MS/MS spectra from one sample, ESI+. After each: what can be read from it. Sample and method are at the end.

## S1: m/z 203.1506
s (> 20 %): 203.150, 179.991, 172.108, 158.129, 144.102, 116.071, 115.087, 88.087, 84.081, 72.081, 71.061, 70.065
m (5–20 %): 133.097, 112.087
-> [M+H]+ of C8H18N4O2, probably Symmetric dimethylarginine, CN=C(NC)NCCCC(N)C(=O)O. Confidence 0.80. Eluted at 15 s.
Structure candidates for C8H18N4O2 [M+H]+, most likely first: 0.80 Symmetric dimethylarginine, CN=C(NC)NCCCC(N)C(=O)O | 0.20 none of these
Peak formulas, by exact mass: 70.065 = C4H8N+ | 71.061 = C3H7N2+ | 72.081 = C4H10N+ | 84.081 = C5H10N+ | 88.087 = C3H10N3+ | 112.087 = C5H10N3+ (loss of C3H9NO2) | 115.087 = C5H11N2O+ (loss of C3H8N2O) | 116.071 = C5H10NO2+ (*CCCC(N)C(=O)O) | 133.097 = C5H13N2O2+ (*NCCCC(N)C(=O)O) | 144.102 = C7H14NO2+ (loss of CH5N3) | 158.129 = C7H16N3O+ (loss of CH3NO) | 172.108 = C7H14N3O2+ (loss of CH5N) | 203.150 = precursor

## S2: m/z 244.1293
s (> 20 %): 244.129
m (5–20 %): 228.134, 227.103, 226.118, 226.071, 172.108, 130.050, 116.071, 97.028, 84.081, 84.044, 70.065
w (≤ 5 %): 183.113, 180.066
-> Ion C10H18N3O4+, likely [M+H]+ of C10H17N3O4; structure open. Confidence 0.82. Eluted at 19 s.
Structure candidates for C10H17N3O4 [M+H]+, most likely first: 0.06 glutaminylproline, NC(=O)CCC(N)C(=O)N1CCCC1C(=O)O | 0.05 Pro-Gln, NC(=O)CCC(NC(=O)C1CCCN1)C(=O)O | 0.89 none of these
Peak formulas, by exact mass: 70.065 = C4H8N+ | 84.044 = C4H6NO+ | 84.081 = C5H10N+ | 97.028 = C5H5O2+ | 116.071 = C5H10NO2+ | 130.050 = C5H8NO3+ | 172.108 = C7H14N3O2+ (loss of C3H4O2) | 180.066 = C9H10NO3+ (loss of CH8N2O) | 183.113 = C9H15N2O2+ (loss of CH3NO2) | 226.118 = C10H16N3O3+ (loss of H2O) | 227.103 = C10H15N2O4+ (loss of NH3) | 244.129 = precursor

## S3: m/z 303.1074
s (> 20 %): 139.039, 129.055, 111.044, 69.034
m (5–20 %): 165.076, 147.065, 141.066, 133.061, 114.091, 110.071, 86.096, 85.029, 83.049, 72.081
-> Ion C13H19O8+, likely [M+H]+ of C13H18O8; structure open. Confidence 0.80. Eluted at 25 s.
Structure candidates for C13H18O8 [M+H]+, most likely first: 0.15 Cc1occ(CO)c1C(=O)OC1OC(C)C(O)C(O)C1O | 0.85 none of these
Peak formulas, by exact mass: 69.034 = C4H5O+ | 83.049 = C5H7O+ | 85.029 = C4H5O2+ | 111.044 = C6H7O2+ | 129.055 = C6H9O3+ | 139.039 = C7H7O3+ | 147.065 = C6H11O4+ | 165.076 = C6H13O5+

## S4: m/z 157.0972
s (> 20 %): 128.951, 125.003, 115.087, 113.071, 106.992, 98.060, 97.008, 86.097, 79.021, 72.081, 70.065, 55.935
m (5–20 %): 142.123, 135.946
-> Tentative composition C7H13N2O2+. Confidence 0.89. Eluted at 25 s.
Peak formulas, by exact mass: 70.065 = C4H8N+ (loss of C3H5NO2) | 72.081 = C4H10N+ (loss of C3H3NO2) | 86.097 = C5H12N+ (loss of C2HNO2) | 98.060 = C5H8NO+ (loss of C2H5NO) | 113.071 = C5H9N2O+ (loss of C2H4O) | 115.087 = C5H11N2O+ (loss of C2H2O)

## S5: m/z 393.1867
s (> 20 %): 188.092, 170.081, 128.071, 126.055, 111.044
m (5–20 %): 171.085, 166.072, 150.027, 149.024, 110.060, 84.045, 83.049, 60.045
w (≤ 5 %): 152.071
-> Ion C16H29N2O9+, likely [M+H]+ of C16H28N2O9; structure open. Confidence 0.75. Eluted at 26 s.
Structure candidates for C16H28N2O9 [M+H]+, most likely first: 0.11 CC(=O)NC1C(O)C(C)OC(OC2C(O)C(C)OC(O)C2NC(C)=O)C1O (in silico) | 0.03 alpha-FucpNAc-(1->3)-FucpNAc, CC(=O)NC1C(OC2C(O)C(C)OC(O)C2NC(C)=O)OC(C)C(O)C1O | 0.86 none of these
Peak formulas, by exact mass: 60.045 = C2H6NO+ | 83.049 = C5H7O+ | 84.045 = C4H6NO+ | 110.060 = C6H8NO+ | 111.044 = C6H7O2+ | 126.055 = C6H8NO2+ | 128.071 = C6H10NO2+ | 149.024 = C8H5O3+ | 152.071 = C8H10NO2+ | 170.081 = C8H12NO3+ | 188.092 = C8H14NO4+

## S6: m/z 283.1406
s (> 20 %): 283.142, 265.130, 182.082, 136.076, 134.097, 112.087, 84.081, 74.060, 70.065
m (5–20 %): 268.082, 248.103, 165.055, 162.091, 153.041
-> Tentative composition C12H19N4O4+. A better scan would help confirm this. Confidence 0.77. Eluted at 27 s.
Peak formulas, by exact mass: 70.065 = C4H8N+ | 74.060 = C3H8NO+ | 84.081 = C5H10N+ | 112.087 = C5H10N3+ | 134.097 = C9H12N+ | 136.076 = C8H10NO+ | 153.041 = C5H5N4O2+ | 162.091 = C10H12NO+ | 165.055 = C9H9O3+ | 182.082 = C9H12NO3+ | 248.103 = C12H14N3O3+ (loss of H2O + NH3) | 265.130 = C12H17N4O3+ (loss of H2O) | 283.142 = precursor

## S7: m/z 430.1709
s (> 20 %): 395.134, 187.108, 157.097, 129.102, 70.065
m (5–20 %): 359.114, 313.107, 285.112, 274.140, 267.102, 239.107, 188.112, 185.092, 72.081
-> Losses from the precursor: H2O + NH3 to 395.134. By mass alone: 157.097 C7H13N2O2+, 129.102 C6H13N2O+, 72.081 C4H10N+, 70.065 C4H8N+. Formula: undetermined. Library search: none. Eluted at 30 s.

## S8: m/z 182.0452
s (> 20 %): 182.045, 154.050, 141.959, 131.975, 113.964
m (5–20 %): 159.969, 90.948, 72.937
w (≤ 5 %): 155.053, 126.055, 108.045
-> Tentative composition C8H8NO4+. Much of the strong signal is not assigned to this ion. Eluted at 35 s.

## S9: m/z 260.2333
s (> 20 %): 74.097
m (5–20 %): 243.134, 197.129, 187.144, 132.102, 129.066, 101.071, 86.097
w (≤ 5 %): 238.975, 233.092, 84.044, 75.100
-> By mass alone: 132.102 C6H14NO2+, 101.071 C4H9N2O+, 86.097 C5H12N+, 74.097 C4H12N+. Tentative formulas, best first: C13H30N3O2+ (70% of fragment height). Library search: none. Eluted at 45 s.

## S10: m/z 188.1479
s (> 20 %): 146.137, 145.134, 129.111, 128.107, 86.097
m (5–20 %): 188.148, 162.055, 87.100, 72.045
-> [M+H]+ of C9H18N2O2, probably N-(5-acetamidopentyl)acetamide, CC(=O)NCCCCCNC(C)=O. What was isolated is the M+1 isotope of that ion. Confidence 0.89. Eluted at 51 s.

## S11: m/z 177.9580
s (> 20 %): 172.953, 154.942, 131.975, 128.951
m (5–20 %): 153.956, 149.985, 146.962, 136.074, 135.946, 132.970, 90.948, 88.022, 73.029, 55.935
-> Reads as inorganic or metal-containing ion. Confidence 0.80. Eluted at 61 s.

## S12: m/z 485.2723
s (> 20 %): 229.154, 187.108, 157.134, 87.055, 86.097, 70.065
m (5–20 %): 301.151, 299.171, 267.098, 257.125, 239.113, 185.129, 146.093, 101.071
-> Tentative composition C21H37N6O7+. The call may need more than this one scan. Confidence 0.62. Eluted at 68 s.
Peak formulas, by exact mass: 70.065 = C4H8N+ | 86.097 = C5H12N+ | 87.055 = C3H7N2O+ | 101.071 = C4H9N2O+ | 146.093 = C5H12N3O2+ | 157.134 = C8H17N2O+ | 185.129 = C9H17N2O2+ | 187.108 = C8H15N2O3+ | 229.154 = C11H21N2O3+ | 257.125 = C10H17N4O4+ | 267.098 = C12H15N2O5+ | 299.171 = C13H23N4O4+ | 301.151 = C12H21N4O5+

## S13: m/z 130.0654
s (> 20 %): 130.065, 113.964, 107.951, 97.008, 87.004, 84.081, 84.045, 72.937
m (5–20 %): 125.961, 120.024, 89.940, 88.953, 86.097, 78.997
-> Tentative composition C9H8N+. Another ion of the same compound would help confirm this. Much of the strong signal is not assigned to this ion. Eluted at 73 s.

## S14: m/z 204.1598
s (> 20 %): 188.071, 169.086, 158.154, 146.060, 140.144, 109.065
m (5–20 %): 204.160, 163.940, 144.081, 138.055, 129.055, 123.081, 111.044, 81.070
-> Ion C10H22NO3+, likely [M+H]+ of C10H21NO3; structure open. Eluted at 73 s.

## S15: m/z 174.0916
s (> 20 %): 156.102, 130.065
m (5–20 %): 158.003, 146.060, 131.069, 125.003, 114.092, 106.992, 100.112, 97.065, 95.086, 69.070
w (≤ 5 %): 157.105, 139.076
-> Ion C11H12NO+, likely [M+H]+ of C11H11NO; structure open. Confidence 0.84. Eluted at 74 s.
Structure candidates for C11H11NO [M+H]+, most likely first: 0.35 3-(1H-indol-3-yl)propanal, O=CCCc1c[nH]c2ccccc12 | 0.65 none of these
Peak formulas, by exact mass: 69.070 = C5H9+ | 97.065 = C6H9O+ (loss of C5H3N) | 130.065 = C9H8N+ (loss of C2H4O) | 146.060 = C9H8NO+ (loss of C2H4)

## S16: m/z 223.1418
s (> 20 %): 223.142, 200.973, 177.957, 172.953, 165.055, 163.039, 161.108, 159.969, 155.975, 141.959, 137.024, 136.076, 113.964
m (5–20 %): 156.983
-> Ion formula C10H20N2NaO2+; adduct and structure open. Another ion of the same compound would help confirm this. Much of the strong signal is not assigned to this ion. Eluted at 82 s.

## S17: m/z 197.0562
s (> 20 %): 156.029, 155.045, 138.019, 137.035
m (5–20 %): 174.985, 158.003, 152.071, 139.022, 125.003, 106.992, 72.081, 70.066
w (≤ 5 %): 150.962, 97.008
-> Losses from the precursor: C2H2O to 155.045, C2H4O2 to 137.035. By mass alone: 156.029 C6H6NO4+, 155.045 C6H7N2O3+, 70.066 C4H8N+. Tentative formulas, best first: C8H9N2O4+ (47% of fragment height). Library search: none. Eluted at 89 s.

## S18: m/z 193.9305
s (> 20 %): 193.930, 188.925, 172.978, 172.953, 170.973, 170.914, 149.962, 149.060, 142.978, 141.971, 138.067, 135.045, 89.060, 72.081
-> Reads as inorganic or metal-containing ion. Confidence 0.80. Eluted at 98 s.

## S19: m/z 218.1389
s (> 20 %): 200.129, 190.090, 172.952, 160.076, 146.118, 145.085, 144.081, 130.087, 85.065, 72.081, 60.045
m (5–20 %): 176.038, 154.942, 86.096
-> Ion formula C10H20NO4+; adduct and structure open. Eluted at 121 s.

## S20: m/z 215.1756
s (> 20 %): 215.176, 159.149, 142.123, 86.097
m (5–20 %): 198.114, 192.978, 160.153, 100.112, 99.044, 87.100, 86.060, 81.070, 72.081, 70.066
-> [M+H]+ of C11H22N2O2, probably N-[5-(propanoylamino)pentyl]propanamide, CCC(=O)NCCCCCNC(=O)CC. Confidence 0.72. Eluted at 130 s.
Structure candidates for C11H22N2O2 [M+H]+, most likely first: 0.72 N-[5-(propanoylamino)pentyl]propanamide, CCC(=O)NCCCCCNC(=O)CC | 0.28 none of these
Peak formulas, by exact mass: 70.066 = C4H8N+ | 72.081 = C4H10N+ | 81.070 = C6H9+ | 86.060 = C4H8NO+ (*CNC(=O)CC) | 86.097 = C5H12N+ | 99.044 = C5H7O2+ | 100.112 = C6H14N+ | 142.123 = C8H16NO+ (*CCCCCNC(=O)CC) | 159.149 = C8H19N2O+ (*NCCCCCNC(=O)CC) | 215.176 = precursor

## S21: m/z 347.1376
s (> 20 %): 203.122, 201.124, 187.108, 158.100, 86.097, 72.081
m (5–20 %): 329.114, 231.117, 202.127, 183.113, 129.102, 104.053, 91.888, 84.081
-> By mass alone: 129.102 C6H13N2O+, 86.097 C5H12N+, 84.081 C5H10N+, 72.081 C4H10N+. Formula: undetermined. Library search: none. Eluted at 134 s.

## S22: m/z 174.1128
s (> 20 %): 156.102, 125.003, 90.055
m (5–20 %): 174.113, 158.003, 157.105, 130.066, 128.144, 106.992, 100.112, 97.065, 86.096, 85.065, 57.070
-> Ion C8H16NO3+, likely [M+H]+ of C8H15NO3; structure open. Confidence 0.75. Eluted at 138 s.
Peak formulas, by exact mass: 57.070 = C4H9+ | 85.065 = C5H9O+ (loss of C3H7NO2) | 86.096 = C5H12N+ (loss of C3H4O3) | 90.055 = C3H8NO2+ (loss of C5H8O) | 97.065 = C6H9O+ (loss of C2H7NO2) | 100.112 = C6H14N+ (loss of C2H2O3) | 156.102 = C8H14NO2+ (loss of H2O) | 174.113 = precursor

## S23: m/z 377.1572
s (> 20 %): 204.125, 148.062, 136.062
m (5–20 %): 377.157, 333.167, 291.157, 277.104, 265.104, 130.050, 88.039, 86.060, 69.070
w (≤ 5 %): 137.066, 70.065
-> Tentative composition C16H21N6O5+. Confidence 0.53. Eluted at 140 s.
Peak formulas, by exact mass: 69.070 = C5H9+ | 86.060 = C4H8NO+ | 88.039 = C3H6NO2+ | 130.050 = C5H8NO3+ | 136.062 = C5H6N5+ | 148.062 = C6H6N5+ | 204.125 = C10H14N5+ | 265.104 = C10H13N6O3+ | 277.104 = C11H13N6O3+ | 291.157 = C13H19N6O2+ (loss of C3H2O3) | 333.167 = C15H21N6O3+ (loss of CO2) | 377.157 = precursor

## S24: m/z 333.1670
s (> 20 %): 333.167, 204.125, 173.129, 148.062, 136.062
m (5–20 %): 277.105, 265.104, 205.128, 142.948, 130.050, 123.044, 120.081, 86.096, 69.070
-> Tentative composition C15H21N6O3+. Confidence 0.53. Eluted at 147 s.
Peak formulas, by exact mass: 69.070 = C5H9+ | 86.096 = C5H12N+ | 120.081 = C8H10N+ | 123.044 = C7H7O2+ | 130.050 = C5H8NO3+ | 136.062 = C5H6N5+ | 148.062 = C6H6N5+ | 173.129 = C8H17N2O2+ | 204.125 = C10H14N5+ | 265.104 = C10H13N6O3+ (loss of C5H8) | 277.105 = C11H13N6O3+ (loss of C4H8) | 333.167 = precursor

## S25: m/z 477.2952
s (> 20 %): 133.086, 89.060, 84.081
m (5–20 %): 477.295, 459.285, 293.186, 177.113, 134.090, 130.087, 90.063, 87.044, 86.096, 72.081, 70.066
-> Tentative formulas, best first: C26H41N2O6+ (86% of fragment height). If right, neutral C26H40N2O6, [M+H]+. Assuming C26H41N2O6+: fragments: 459.285 C26H39N2O5+, 293.186 C16H25N2O3+, 130.087 C6H12NO2+, 87.044 C4H7O2+, 86.096 C5H12N+, 84.081 C5H10N+, 72.081 C4H10N+, 70.066 C4H8N+. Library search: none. Eluted at 154 s.

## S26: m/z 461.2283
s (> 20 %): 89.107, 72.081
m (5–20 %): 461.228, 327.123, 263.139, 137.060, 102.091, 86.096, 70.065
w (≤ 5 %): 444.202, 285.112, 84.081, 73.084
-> Tentative formulas, best first: C24H33N2O7+ (94% of fragment height). Assuming C24H33N2O7+: fragment formulas: 327.123 C19H19O5+, 285.112 C17H17O4+, 263.139 C14H19N2O3+, 137.060 C8H9O2+, 102.091 C5H12NO+, 89.107 C4H13N2+, 86.096 C5H12N+, 72.081 C4H10N+, 70.065 C4H8N+. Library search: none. Eluted at 168 s.

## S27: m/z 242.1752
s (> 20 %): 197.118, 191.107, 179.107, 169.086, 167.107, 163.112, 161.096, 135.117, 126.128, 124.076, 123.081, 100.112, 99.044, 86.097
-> Tentative composition C13H24NO3+. Confidence 0.78. Eluted at 171 s.
Peak formulas, by exact mass: 99.044 = C5H7O2+ | 123.081 = C8H11O+ | 135.117 = C10H15+ | 161.096 = C11H13O+ (loss of C2H11NO2) | 163.112 = C11H15O+ (loss of C2H9NO2) | 167.107 = C10H15O2+ (loss of C3H9NO) | 169.086 = C9H13O3+ (loss of C4H11N) | 179.107 = C11H15O2+ (loss of C2H9NO) | 197.118 = C11H17O3+ (loss of C2H7N)

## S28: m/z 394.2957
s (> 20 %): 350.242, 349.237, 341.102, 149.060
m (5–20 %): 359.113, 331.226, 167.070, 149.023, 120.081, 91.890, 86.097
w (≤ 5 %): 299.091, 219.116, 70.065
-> Tentative composition C23H40NO4+. Confidence 0.54. Eluted at 184 s.
Peak formulas, by exact mass: 70.065 = C4H8N+ | 86.097 = C5H12N+ | 120.081 = C8H10N+ | 149.023 = C8H5O3+ | 149.060 = C9H9O2+ | 167.070 = C9H11O3+ | 349.237 = C21H33O4+ (loss of C2H7N)

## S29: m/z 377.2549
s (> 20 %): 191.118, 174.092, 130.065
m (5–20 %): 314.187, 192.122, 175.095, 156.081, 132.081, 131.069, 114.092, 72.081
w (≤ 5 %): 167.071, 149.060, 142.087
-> Tentative formulas, best first: C20H33N4O3+ (94% of fragment height). If right, neutral C20H32N4O3, [M+H]+. Assuming C20H33N4O3+: fragments: 314.187 C18H24N3O2+, 191.118 C11H15N2O+, 174.092 C11H12NO+, 156.081 C11H10N+, 149.060 C9H9O2+, 132.081 C9H10N+, 130.065 C9H8N+, 114.092 C6H12NO+, 72.081 C4H10N+. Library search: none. Eluted at 185 s.
